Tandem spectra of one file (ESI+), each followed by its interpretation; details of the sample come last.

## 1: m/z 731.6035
(139.0148,6) "C3H8O4P+"
(184.0713,6)
(198.0881,59) "C6H17NO4P+"
(540.5329,11) "C34H70NO3+"
(556.5007,7)
(664.5234,12)
(723.5991,30)
(731.6000,100) "C41H84N2O6P+ (precursor)"
Annotation: Tentative composition C41H84N2O6P+. Estimated probability 0.72. Retention 6.2 min.

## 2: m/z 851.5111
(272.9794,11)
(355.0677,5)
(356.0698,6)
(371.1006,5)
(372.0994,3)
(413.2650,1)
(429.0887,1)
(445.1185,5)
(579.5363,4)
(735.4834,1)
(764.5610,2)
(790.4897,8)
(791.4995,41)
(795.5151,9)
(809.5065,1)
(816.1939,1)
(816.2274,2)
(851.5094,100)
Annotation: Tentative composition C43H77N2NaO11P+. This ion alone may not settle the call. Retention 6.4 min.

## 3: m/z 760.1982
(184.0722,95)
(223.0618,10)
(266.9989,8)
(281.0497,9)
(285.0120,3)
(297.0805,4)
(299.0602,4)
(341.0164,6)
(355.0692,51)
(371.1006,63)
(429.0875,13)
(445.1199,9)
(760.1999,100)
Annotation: Likely siloxane background ion. Estimated probability 0.95. Retention 6.8 min.

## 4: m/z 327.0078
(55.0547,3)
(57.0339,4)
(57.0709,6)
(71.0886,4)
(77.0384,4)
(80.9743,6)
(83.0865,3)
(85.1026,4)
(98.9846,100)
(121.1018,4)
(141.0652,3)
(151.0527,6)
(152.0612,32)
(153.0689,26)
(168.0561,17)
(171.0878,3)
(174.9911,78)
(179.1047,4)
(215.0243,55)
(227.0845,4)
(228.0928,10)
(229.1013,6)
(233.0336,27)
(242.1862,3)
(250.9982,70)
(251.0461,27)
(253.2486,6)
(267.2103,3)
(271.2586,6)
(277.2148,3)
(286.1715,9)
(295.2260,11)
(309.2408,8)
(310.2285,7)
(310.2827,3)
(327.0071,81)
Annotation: Tentative composition C9H19Cl3O4P+. This spectrum alone may not be enough to confirm it. Retention 6.8 min.

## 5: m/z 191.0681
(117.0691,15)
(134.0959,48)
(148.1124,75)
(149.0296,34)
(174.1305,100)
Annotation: Fragments with one fitting formula: 117.0691 C9H9+. Retention 6.9 min.

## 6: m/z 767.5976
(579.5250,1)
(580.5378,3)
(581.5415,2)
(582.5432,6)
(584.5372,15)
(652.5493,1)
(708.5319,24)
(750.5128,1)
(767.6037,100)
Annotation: Ion formula C42H85N2NaO6P+; adduct and structure open. Retention 7.0 min.

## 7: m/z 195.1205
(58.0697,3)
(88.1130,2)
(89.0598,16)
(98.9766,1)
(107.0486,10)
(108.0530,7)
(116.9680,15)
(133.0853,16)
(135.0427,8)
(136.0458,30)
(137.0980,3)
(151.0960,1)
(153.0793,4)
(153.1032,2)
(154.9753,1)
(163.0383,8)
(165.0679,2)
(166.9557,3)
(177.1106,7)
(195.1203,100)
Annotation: Precursor loses H2O to 177.1106, C3H9N to 136.0458. Retention 7.0 min.

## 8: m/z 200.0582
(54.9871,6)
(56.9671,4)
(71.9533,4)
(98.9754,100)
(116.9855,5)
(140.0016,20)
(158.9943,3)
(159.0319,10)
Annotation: Likely calcium adduct ion: CaC7H14NO3+. Estimated probability 0.58. Retention 7.0 min.

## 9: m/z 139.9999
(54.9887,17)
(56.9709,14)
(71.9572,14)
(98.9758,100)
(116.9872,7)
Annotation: Likely inorganic or metal-containing ion. Estimated probability 0.80. Retention 7.6 min.

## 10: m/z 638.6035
(255.2296,1)
(283.2640,15)
(311.2944,16) "C20H39O2+"
(328.3207,1) "C20H42NO2+"
(578.8198,1)
(596.8176,1)
(636.5490,1)
(638.6071,100) "C40H80NO4+ (precursor)"
Annotation: Tentative composition C40H80NO4+. A better scan would help confirm this. Estimated probability 0.63. Retention 7.6 min.

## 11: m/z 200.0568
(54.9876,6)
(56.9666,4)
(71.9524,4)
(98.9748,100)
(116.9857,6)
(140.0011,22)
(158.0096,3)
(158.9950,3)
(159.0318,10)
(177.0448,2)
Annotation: Likely calcium adduct ion: CaC5H15NO3Na+. Estimated probability 0.61. Retention 7.8 min.

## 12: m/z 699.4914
(120.9666,1)
(429.2331,1)
(429.3052,1)
(447.2498,1)
(579.5335,19)
(601.5162,25) "C37H70NaO4+ loss of H3PO4"
(664.6324,1)
(697.2420,1)
(699.4915,100) "C37H73NaO8P+ (precursor)"
Annotation: A weak lead: PA 34:0, C37H73O8P, [M+Na]+. This ion alone may not settle the call. Estimated probability 0.52. Retention 9.6 min.

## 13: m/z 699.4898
(120.9659,1)
(253.2520,1)
(429.2371,1)
(429.3050,1)
(579.5345,22)
(601.5162,27) "C37H70NaO4+ loss of H3PO4"
(699.4928,100) "C37H73NaO8P+ (precursor)"
Annotation: Ion C37H73NaO8P+, likely [M+Na]+ of C37H73O8P; structure open. Estimated probability 0.80. Retention 12.3 min.

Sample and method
Material: lipid standards
Method: QTOF positive mode
Run type: standard
Study: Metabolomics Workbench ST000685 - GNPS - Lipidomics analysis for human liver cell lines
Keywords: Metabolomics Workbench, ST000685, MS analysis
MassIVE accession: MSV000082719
